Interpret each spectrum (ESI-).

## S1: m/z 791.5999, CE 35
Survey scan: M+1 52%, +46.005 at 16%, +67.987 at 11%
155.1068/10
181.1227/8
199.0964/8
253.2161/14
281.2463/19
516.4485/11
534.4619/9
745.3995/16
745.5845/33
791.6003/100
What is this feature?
Tentative composition C47H83O9-. This scan alone may not settle the call. Observed at 6.2 min.
Peaks: m/z 791.6003 C47H83O9- (precursor); m/z 281.2463 C18H33O2-; m/z 253.2161 C16H29O2-; m/z 199.0964 C10H15O4-; m/z 181.1227 C11H17O2-; m/z 155.1068 C9H15O2-

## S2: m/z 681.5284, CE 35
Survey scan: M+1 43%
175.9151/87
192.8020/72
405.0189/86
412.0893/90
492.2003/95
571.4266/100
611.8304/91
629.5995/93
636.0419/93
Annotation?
Composition C40H73O8-; not identified further. This scan alone may not settle the call. Much of the strong signal is not assigned to this ion. Observed at 6.3 min.

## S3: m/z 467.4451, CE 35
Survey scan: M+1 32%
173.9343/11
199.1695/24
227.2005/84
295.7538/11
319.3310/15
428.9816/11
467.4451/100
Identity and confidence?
Ion C30H59O3-, likely [M-H]- of C30H60O3; structure open. Likely class: Fatty Acyls. This scan alone may not settle the call. Observed at 6.2 min.
Peaks: m/z 467.4451 C30H59O3- (precursor); m/z 227.2005 C14H27O2-; m/z 199.1695 C12H23O2-

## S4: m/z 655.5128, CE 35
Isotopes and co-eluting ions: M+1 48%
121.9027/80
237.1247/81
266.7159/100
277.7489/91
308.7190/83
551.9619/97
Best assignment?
Likely inorganic or metal-containing ion. Observed at 6.3 min.

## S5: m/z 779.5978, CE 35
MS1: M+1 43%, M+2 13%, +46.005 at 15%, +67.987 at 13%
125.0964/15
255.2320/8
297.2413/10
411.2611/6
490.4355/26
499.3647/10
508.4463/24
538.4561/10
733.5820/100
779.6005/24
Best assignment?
Composition C46H83O9-; not identified further. This scan alone may not settle the call. Observed at 6.2 min.

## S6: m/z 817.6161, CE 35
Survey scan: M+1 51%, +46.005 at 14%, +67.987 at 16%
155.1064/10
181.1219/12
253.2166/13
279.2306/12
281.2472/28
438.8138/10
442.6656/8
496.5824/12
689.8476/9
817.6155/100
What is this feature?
Tentative composition C49H85O9-. This scan alone may not settle the call. Observed at 6.3 min.

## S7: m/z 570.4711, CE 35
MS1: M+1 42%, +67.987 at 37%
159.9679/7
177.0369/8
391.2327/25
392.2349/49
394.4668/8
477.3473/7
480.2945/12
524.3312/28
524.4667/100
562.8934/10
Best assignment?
Tentative composition C33H64NO6-. Much of the strong signal is not assigned to this ion. Observed at 6.3 min.

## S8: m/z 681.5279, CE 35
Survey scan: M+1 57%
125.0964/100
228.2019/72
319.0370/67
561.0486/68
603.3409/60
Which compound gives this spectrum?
Composition C40H73O8-; not identified further. This scan alone may not settle the call. Much of the strong signal is not assigned to this ion. Observed at 6.5 min.

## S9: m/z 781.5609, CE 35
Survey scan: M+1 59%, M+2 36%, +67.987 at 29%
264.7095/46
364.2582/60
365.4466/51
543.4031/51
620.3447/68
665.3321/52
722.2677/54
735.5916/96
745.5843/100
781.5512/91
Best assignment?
Precursor loses HCl to 745.5843. No confident formula. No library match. Observed at 6.2 min.

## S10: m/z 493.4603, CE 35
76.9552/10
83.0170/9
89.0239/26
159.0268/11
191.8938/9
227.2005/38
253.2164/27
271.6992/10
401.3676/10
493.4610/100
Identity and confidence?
Ion C32H61O3-, likely [M-H]- of C32H62O3; structure open. This scan alone may not settle the call. The spectrum may be mixed. Observed at 6.5 min.
Peaks: m/z 493.4610 C32H61O3- (precursor); m/z 253.2164 C16H29O2-; m/z 227.2005 C14H27O2-; m/z 89.0239 C3H5O3-
Candidates for C32H62O3 [M-H]-, with the chance of each: 14-hydroxytetradecyl (Z)-octadec-9-enoate, CCCCCCCCC=CCCCCCCCC(=O)OCCCCCCCCCCCCCCO, p=0.19; not listed, p=0.81

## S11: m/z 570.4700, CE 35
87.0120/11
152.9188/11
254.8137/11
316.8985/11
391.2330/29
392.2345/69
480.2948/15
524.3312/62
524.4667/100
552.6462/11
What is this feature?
Tentative composition C33H64NO6-. Much of the strong signal is not assigned to this ion. The spectrum may be mixed. Observed at 6.2 min.

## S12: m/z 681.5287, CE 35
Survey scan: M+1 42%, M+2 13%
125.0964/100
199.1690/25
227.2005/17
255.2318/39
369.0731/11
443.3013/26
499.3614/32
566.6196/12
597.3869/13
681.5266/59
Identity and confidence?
Tentative composition C40H73O8-. Observed at 6.3 min.
Peaks: m/z 681.5266 C40H73O8- (precursor); m/z 499.3614 C28H51O7-; m/z 443.3013 C24H43O7-; m/z 255.2318 C16H31O2-; m/z 227.2005 C14H27O2-; m/z 199.1690 C12H23O2-; m/z 125.0964 C8H13O-

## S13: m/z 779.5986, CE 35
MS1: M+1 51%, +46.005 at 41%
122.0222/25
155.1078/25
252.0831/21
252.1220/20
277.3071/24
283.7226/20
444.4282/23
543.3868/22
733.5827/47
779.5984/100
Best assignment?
Tentative composition C46H83O9-. This scan alone may not settle the call. Observed at 6.4 min.
Peaks: m/z 779.5984 C46H83O9- (precursor); m/z 543.3868 C30H55O8-; m/z 155.1078 C9H15O2-

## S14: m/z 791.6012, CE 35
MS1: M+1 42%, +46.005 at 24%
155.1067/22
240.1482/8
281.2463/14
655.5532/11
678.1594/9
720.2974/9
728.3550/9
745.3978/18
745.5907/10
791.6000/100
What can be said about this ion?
Tentative composition C47H83O9-. This scan alone may not settle the call. Observed at 6.3 min.

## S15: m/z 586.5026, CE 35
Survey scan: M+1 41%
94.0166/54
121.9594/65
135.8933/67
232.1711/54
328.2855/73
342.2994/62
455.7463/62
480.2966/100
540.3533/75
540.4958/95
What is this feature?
Tentative composition C34H68NO6-. Much of the strong signal is not assigned to this ion. Observed at 6.4 min.

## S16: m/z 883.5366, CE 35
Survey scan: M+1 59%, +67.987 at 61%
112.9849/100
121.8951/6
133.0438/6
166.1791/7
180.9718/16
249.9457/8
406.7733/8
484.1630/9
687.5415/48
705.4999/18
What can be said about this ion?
Tentative composition C47H80O13P-. This scan alone may not settle the call. Much of the strong signal is not assigned to this ion. Observed at 6.4 min.

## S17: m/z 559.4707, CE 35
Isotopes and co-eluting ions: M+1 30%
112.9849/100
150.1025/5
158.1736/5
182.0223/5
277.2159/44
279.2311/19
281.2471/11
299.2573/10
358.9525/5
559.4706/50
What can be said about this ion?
Composition C36H63O4-; not identified further. This scan alone may not settle the call. Observed at 6.2 min.

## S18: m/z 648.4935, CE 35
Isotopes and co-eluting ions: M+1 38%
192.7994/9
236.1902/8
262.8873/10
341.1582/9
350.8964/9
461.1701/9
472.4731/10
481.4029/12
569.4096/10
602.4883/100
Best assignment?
Composition C37H66N3O6-; not identified further. Likely class: Prenol lipids. This scan alone may not settle the call. Observed at 6.5 min.
Peaks: m/z 602.4883 C36H64N3O4-; m/z 472.4731 C29H62NO3-

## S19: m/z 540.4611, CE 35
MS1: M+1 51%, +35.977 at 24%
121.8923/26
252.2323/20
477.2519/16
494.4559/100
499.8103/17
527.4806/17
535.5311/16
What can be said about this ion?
Tentative composition C32H62NO5-. Observed at 6.2 min.
Peaks: m/z 494.4559 C31H60NO3-; m/z 252.2323 C16H30NO-

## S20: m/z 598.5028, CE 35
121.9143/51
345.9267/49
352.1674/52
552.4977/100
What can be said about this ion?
Tentative composition C35H68NO6-. Much of the strong signal is not assigned to this ion. Observed at 6.2 min.

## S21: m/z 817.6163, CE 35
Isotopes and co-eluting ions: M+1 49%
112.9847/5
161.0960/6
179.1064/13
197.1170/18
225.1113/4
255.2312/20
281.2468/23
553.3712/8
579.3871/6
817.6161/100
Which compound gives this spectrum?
Tentative composition C49H85O9-. Observed at 6.5 min.
Peaks: m/z 817.6161 C49H85O9- (precursor); m/z 579.3871 C33H55O8-; m/z 553.3712 C31H53O8-; m/z 281.2468 C18H33O2-; m/z 255.2312 C16H31O2-; m/z 225.1113 C12H17O4-; m/z 197.1170 C11H17O3-; m/z 179.1064 C11H15O2-; m/z 161.0960 C11H13O-

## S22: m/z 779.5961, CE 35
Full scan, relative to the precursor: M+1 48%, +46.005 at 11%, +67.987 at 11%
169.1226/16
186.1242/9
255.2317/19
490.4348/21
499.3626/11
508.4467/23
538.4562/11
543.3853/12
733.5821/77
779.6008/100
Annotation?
Tentative composition C46H83O9-. This scan alone may not settle the call. Observed at 6.4 min.
Peaks: m/z 779.6008 C46H83O9- (precursor); m/z 543.3853 C30H55O8-; m/z 499.3626 C28H51O7-; m/z 255.2317 C16H31O2-; m/z 169.1226 C10H17O2-

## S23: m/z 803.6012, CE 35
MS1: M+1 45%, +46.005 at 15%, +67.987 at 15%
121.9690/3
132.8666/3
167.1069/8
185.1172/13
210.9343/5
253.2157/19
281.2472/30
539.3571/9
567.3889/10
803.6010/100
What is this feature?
Tentative composition C48H83O9-. Observed at 6.2 min.
Peaks: m/z 803.6010 C48H83O9- (precursor); m/z 567.3889 C32H55O8-; m/z 539.3571 C30H51O8-; m/z 281.2472 C18H33O2-; m/z 253.2157 C16H29O2-; m/z 185.1172 C10H17O3-; m/z 167.1069 C10H15O2-

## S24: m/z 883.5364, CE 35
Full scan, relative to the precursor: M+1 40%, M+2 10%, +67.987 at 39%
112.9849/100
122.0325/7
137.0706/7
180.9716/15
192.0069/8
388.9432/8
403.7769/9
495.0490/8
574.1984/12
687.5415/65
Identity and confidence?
Tentative composition C47H80O13P-. This scan alone may not settle the call. Much of the strong signal is not assigned to this ion. Observed at 6.5 min.

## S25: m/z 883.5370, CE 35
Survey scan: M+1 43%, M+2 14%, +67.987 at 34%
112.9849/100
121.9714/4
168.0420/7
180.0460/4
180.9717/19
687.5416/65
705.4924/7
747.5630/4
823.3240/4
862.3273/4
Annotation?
Tentative composition C47H80O13P-. This scan alone may not settle the call. Much of the strong signal is not assigned to this ion. Observed at 6.5 min.

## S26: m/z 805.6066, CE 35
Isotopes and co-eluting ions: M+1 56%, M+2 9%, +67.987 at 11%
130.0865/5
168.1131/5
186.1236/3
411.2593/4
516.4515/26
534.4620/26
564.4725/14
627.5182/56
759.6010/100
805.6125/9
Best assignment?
Tentative composition C45H81N4O8-. Observed at 6.4 min.
Peaks: m/z 805.6125 C45H81N4O8- (precursor); m/z 759.6010 C44H79N4O6-; m/z 516.4515 C32H58N3O2-; m/z 411.2593 C20H35N4O5-; m/z 168.1131 C8H14N3O-; m/z 130.0865 C6H12NO2-

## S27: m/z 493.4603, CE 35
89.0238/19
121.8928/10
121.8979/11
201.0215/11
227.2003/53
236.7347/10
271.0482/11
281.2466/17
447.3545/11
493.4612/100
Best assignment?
Ion C32H61O3-, likely [M-H]- of C32H62O3; structure open. This scan alone may not settle the call. The spectrum may be mixed. Observed at 6.3 min.
Peaks: m/z 493.4612 C32H61O3- (precursor); m/z 281.2466 C18H33O2-; m/z 227.2003 C14H27O2-; m/z 89.0238 C3H5O3-
Candidates for C32H62O3 [M-H]-, with the chance of each: 14-hydroxytetradecyl (Z)-octadec-9-enoate, CCCCCCCCC=CCCCCCCCC(=O)OCCCCCCCCCCCCCCO, p=0.19; not listed, p=0.81

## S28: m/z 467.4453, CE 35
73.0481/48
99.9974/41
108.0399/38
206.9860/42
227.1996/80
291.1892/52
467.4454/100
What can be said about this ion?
Tentative composition C30H59O3-. This scan alone may not settle the call. Much of the strong signal is not assigned to this ion. The spectrum may be mixed. Observed at 6.3 min.

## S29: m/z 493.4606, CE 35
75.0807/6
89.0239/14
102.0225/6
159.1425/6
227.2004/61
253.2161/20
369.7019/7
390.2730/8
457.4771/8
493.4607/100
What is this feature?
Tentative composition C32H61O3-. The spectrum may be mixed. Observed at 6.4 min.
Peaks: m/z 493.4607 C32H61O3- (precursor); m/z 253.2161 C16H29O2-; m/z 227.2004 C14H27O2-; m/z 89.0239 C3H5O3-; m/z 75.0807 C4H11O-
Candidates for C32H62O3 [M-H]-, with the chance of each: [(Z,12R)-12-hydroxyoctadec-9-enyl] tetradecanoate, CCCCCCCCCCCCCC(=O)OCCCCCCCCC=CCC(O)CCCCCC, p=0.42; 14-hydroxytetradecyl (Z)-octadec-9-enoate, CCCCCCCCC=CCCCCCCCC(=O)OCCCCCCCCCCCCCCO, p=0.04; not listed, p=0.54

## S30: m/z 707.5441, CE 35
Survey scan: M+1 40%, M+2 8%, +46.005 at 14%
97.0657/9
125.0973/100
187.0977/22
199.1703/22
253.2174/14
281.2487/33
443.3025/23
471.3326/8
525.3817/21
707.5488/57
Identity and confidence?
Tentative composition C42H75O8-. Observed at 6.4 min.
Peaks: m/z 707.5488 C42H75O8- (precursor); m/z 525.3817 C30H53O7-; m/z 471.3326 C26H47O7-; m/z 443.3025 C24H43O7-; m/z 281.2487 C18H33O2-; m/z 253.2174 C16H29O2-; m/z 199.1703 C12H23O2-; m/z 187.0977 C9H15O4-; m/z 125.0973 C8H13O-; m/z 97.0657 C6H9O-

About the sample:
Instrument: Obitrap ID-X Tribrid
Run details: run type: pooled QC; method: HILIC, negative ESI, metabolomics; material: Bone
Project: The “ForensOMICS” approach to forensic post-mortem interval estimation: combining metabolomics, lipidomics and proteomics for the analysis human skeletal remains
